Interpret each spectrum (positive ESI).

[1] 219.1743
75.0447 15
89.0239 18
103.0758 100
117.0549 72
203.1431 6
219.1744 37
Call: Unassigned. RT 440 s.

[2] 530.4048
87.0446 30 C4H7O2+
89.0603 19
117.0549 100 C5H9O3+
121.0650 25 C8H9O+
133.0860 28
161.0963 15 C11H13O+
181.1223 27 C11H17O2+
233.1900 31 C16H25O+
249.1490 20 C15H21O3+
277.2164 16 C18H29O2+
Call: C29H56NO7+; most likely C29H52O7 as [M+NH4]+. No structure assigned. Estimated probability 0.87. RT 656 s.

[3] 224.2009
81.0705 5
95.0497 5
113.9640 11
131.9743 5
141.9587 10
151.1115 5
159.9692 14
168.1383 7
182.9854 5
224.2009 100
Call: Composition C14H26NO+; not identified further. RT 607 s.

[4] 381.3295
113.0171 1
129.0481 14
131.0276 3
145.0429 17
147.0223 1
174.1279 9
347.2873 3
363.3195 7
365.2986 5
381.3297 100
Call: Losses from the precursor: H2O to 363.3195. By mass alone: 174.1279 C12H16N+. RT 621 s.

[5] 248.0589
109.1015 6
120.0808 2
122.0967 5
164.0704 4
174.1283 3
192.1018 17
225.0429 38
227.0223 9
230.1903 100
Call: Likely siloxane background ion. This scan alone may not settle the call. Estimated probability 0.93. RT 630 s.

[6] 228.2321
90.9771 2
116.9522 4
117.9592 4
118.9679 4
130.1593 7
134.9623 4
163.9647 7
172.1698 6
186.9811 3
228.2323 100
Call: C14H30NO+; most likely C14H29NO as [M+H]+. No structure assigned. RT 635 s.

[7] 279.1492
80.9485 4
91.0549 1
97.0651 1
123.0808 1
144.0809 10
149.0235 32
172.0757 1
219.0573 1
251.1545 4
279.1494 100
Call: Losses from the precursor: CO to 251.1545. By mass alone: 144.0809 C10H10N+. RT 531 s.

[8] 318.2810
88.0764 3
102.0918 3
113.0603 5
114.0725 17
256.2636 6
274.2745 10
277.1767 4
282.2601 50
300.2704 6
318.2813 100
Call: Losses from the precursor: H2O to 300.2704, 2 H2O to 282.2601. By mass alone: 113.0603 C6H9O2+, 102.0918 C5H12NO+, 88.0764 C4H10NO+. RT 527 s.

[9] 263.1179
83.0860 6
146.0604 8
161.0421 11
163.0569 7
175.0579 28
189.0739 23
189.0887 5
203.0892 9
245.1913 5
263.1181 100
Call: By mass alone: 83.0860 C6H11+. RT 576 s.

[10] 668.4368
156.1019 4 C8H14NO2+
210.1876 2
238.1796 2
426.3372 3 C28H44NO2+
444.3481 3 C28H46NO3+
500.3737 5 C31H50NO4+
518.3848 10 C31H52NO5+
536.3940 21 C31H54NO6+
632.5895 2
668.4375 100 C36H62NO10+ precursor
Call: Ion formula probably C36H62NO10+. This spectrum alone may not be enough to confirm it. Estimated probability 0.58. RT 552 s.

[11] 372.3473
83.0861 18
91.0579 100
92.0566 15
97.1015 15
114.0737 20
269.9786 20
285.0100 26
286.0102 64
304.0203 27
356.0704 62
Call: Ion formula probably C22H46NO3+. This scan alone may not settle the call. Some main peaks are unassigned, so the spectrum may be mixed. RT 630 s.

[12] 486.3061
81.0705 7 C6H9+
84.0813 5 C5H10N+
101.0238 15 C4H5O3+
102.0918 5 C5H12NO+
123.1171 18 C9H15+
145.0498 14 C6H9O4+
187.0971 5 C9H15O4+
202.1079 6 C9H16NO4+
244.1544 100 C12H22NO4+
486.3060 38 C25H44NO8+ precursor
Call: Ion formula probably C25H44NO8+. Estimated probability 0.73. RT 452 s.
Possible structures for C25H43NO8 [M+H]+ (probability): CC(C)OC(=O)CCC(=O)OCCN1C(C)(C)CC(OC(=O)CCC(=O)OC(C)C)CC1(C)C (in silico): 11% | other: 89%

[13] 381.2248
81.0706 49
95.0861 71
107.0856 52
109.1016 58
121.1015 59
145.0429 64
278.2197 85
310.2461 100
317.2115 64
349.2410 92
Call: By mass alone: 121.1015 C9H13+, 109.1016 C8H13+, 107.0856 C8H11+, 95.0861 C7H11+, 81.0706 C6H9+. RT 643 s.

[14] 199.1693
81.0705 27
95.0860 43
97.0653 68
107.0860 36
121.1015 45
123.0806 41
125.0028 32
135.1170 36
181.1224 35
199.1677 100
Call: By mass alone: 97.0653 C6H9O+, 95.0860 C7H11+, 81.0705 C6H9+. RT 343 s.

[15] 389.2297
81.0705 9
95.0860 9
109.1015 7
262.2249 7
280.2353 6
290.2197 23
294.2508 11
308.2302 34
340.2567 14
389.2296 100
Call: Composition C21H34NaO5+; not identified further. This ion alone may not settle the call. RT 648 s.

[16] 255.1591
81.0705 4 C6H9+
83.0862 100 C6H11+
87.0447 70 C4H7O2+
95.0860 8 C7H11+
107.0860 3
109.1015 9 C8H13+
123.1171 8 C9H15+
149.1325 3
169.1223 4
177.1640 3
Call: C14H23O4+; most likely C14H22O4 as [M+H]+. No structure assigned. Estimated probability 0.86. RT 624 s.
Possible structures for C14H22O4 [M+H]+ (probability): 6-(2-methylprop-2-enoyloxy)hexyl 2-methylprop-2-enoate, C=C(C)C(=O)OCCCCCCOC(=O)C(=C)C: 47% | 6-but-2-enoyloxyhexyl but-2-enoate, CC=CC(=O)OCCCCCCOC(=O)C=CC: 13% | C=C(C)C(=O)OCCC(C)CCOC(=O)C(=C)C: 4% | other: 36%

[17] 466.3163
83.0862 13 C6H11+
85.1018 27 C6H13+
89.0603 51
117.0549 100 C5H9O3+
133.0859 32
143.1071 24 C8H15O2+
149.0234 36 C8H5O3+
239.1482 14
267.1434 15
421.3542 16
Call: Ion formula probably C26H44NO6+. Estimated probability 0.88. RT 666 s.

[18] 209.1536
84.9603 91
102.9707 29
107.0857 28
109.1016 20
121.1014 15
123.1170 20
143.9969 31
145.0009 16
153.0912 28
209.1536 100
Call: Composition C13H21O2+; not identified further. This scan alone may not settle the call. RT 587 s.

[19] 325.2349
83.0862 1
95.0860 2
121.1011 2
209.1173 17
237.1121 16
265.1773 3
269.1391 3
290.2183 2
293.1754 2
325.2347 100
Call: Ion formula probably C17H34NaO4+. RT 610 s.

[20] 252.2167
79.9990 13
80.9485 17
112.1130 24
117.0914 89 C6H13O2+
117.8964 15
118.0949 97
131.1070 100 C7H15O2+
176.1371 27
207.1598 55 C10H23O4+
252.2191 22 C12H30NO4+ precursor
Call: Ion formula probably C12H30NO4+. Class: Organooxygen compounds. Estimated probability 0.74. RT 272 s.

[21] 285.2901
80.9483 2
240.2322 100 C15H30NO+
285.2899 55 C17H37N2O+ precursor
Call: [M+H]+ of C17H36N2O; probably N-[3-(Dimethylamino)propyl]dodecanamide, CCCCCCCCCCCC(=O)NCCCN(C)C or a near isomer. Class: Fatty Acyls. Estimated probability 0.89. RT 544 s.
Possible structures for C17H36N2O [M+H]+ (probability): N-[3-(Dimethylamino)propyl]dodecanamide, CCCCCCCCCCCC(=O)NCCCN(C)C: 89% | other: 11%

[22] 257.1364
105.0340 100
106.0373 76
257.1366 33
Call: Ion formula probably C16H18NO2+. The selected precursor is its M+1 isotope peak. Estimated probability 0.76. RT 509 s.

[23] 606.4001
122.0968 9 C8H12N+
123.1044 2
140.1071 98 C8H14NO+
448.3062 3
528.3705 3
546.3783 9 C32H52NO6+
588.3883 12
606.4003 100 C34H56NO8+ precursor
Call: Ion formula probably C34H56NO8+. Estimated probability 0.82. RT 472 s.

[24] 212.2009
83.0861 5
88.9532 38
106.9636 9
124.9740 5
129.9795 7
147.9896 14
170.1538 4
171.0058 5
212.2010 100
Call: Ion formula probably C13H26NO+. This scan alone may not settle the call. RT 555 s.

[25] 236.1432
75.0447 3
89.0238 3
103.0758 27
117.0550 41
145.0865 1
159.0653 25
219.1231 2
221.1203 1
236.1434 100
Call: By mass alone: 103.0758 C5H11O2+, 75.0447 C3H7O2+. RT 442 s.

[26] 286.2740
86.0606 6 C4H8NO+
100.0761 16 C5H10NO+
268.2633 100 C17H34NO+
286.2753 25 C17H36NO2+ precursor
Call: C17H36NO2+; most likely C17H35NO2 as [M+H]+. No structure assigned. Estimated probability 0.89. RT 574 s.

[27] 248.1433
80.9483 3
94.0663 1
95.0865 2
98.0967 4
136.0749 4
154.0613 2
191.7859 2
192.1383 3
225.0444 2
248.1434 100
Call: Ion formula probably C18H18N+. This ion alone may not settle the call. RT 626 s.

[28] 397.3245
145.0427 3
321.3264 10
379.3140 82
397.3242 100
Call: Losses from the precursor: H2O to 379.3140. Tentative formulas, best first: C23H45N2OS+ 0.41. RT 607 s.

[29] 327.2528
81.0705 33 C6H9+
89.0715 29
95.0860 41 C7H11+
107.0861 22 C8H11+
121.1015 25 C9H13+
253.2167 24 C16H29O2+
277.2163 100 C18H29O2+
282.2792 36
295.2268 75 C18H31O3+
313.2374 36 C18H33O4+
Call: Tentatively the lipid FA 18:2;O2 methyl ester (C19H34O4, [M+H]+). Estimated probability 0.52. RT 652 s.

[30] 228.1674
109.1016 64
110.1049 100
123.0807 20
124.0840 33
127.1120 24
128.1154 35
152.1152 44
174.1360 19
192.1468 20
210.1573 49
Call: Composition C13H23O3+; not identified further. The selected precursor is its M+1 isotope peak. RT 290 s.

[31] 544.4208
95.0862 16 C7H11+
101.0602 16 C5H9O2+
121.0650 19 C8H9O+
147.0806 13 C10H11O+
149.0964 15 C10H13O+
161.0966 19 C11H13O+
165.0911 21 C10H13O2+
205.1230 25 C13H17O2+
233.1905 15 C16H25O+
277.2163 100 C18H29O2+
Call: C30H58NO7+; most likely C30H54O7 as [M+NH4]+. No structure assigned. Estimated probability 0.88. RT 665 s.

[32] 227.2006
81.0705 24 C6H9+
83.0862 20 C6H11+
90.9772 61
93.0703 16 C7H9+
95.0860 21 C7H11+
97.0653 29 C6H9O+
107.0860 17 C8H11+
109.1017 16 C8H13+
186.0914 42
227.2004 100 C14H27O2+ precursor
Call: C14H27O2+; most likely C14H26O2 as [M+H]+. No structure assigned. Estimated probability 0.83. RT 446 s.

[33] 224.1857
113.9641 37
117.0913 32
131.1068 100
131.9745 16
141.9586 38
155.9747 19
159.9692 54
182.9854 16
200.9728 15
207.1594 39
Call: C10H26NO4+; most likely C10H22O4 as [M+NH4]+. No structure assigned. Some main peaks are unassigned, so the spectrum may be mixed. RT 268 s.

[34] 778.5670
87.0447 62 C4H7O2+
89.0603 33
121.0653 24 C8H9O+
131.0704 29 C6H11O3+
133.0860 33
147.0801 21 C10H11O+
149.0961 18 C10H13O+
165.0911 13 C10H13O2+
233.1901 44 C16H25O+
277.2160 100 C18H29O2+
Call: Ion formula probably C41H80NO12+. Estimated probability 0.80. RT 663 s.

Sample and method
Source given for the study: environmental samples
Mass spectrometer: Q Exactive
Preparation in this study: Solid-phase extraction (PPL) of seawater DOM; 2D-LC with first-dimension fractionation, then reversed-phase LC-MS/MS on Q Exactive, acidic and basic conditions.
Sample metadata: material: seawater dissolved organic matter; setting: surface seawater, pier; method: acidic mobile phase
Data set: 2D-DOM I
